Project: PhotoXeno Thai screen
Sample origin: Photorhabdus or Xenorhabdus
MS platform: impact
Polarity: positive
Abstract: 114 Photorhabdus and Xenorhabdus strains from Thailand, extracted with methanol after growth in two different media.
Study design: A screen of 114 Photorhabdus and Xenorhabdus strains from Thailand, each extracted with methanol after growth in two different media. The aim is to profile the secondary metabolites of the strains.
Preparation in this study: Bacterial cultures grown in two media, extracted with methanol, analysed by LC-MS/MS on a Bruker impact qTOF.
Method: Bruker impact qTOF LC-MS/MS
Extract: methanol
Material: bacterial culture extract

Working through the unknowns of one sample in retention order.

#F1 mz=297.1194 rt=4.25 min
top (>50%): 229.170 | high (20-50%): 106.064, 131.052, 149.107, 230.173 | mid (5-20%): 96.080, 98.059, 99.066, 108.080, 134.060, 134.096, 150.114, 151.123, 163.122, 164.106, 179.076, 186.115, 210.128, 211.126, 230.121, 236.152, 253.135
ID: Fragments with one fitting formula: 151.123 C9H15N2+. No confident formula. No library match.

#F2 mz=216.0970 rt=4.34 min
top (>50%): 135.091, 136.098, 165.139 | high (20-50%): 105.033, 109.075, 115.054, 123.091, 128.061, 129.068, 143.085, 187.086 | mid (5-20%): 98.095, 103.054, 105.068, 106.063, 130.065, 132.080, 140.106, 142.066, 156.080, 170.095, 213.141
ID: Tentative composition C11H15NNaO2+. Another ion of the same compound would help confirm this.

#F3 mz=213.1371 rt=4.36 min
top (>50%): 135.091 [C8H11N2+], 165.139 | high (20-50%): 109.075 [C6H9N2+], 123.091 [C7H11N2+], 136.098 | mid (5-20%): 121.075 [C7H9N2+], 137.105 [C8H13N2+], 151.122, 152.130, 166.143 | low (<5%): 96.080 [C6H10N+], 108.079 [C7H10N+], 122.083, 122.095 [C8H12N+], 150.117
ID: Tentative composition C14H17N2+. (p = 0.67)
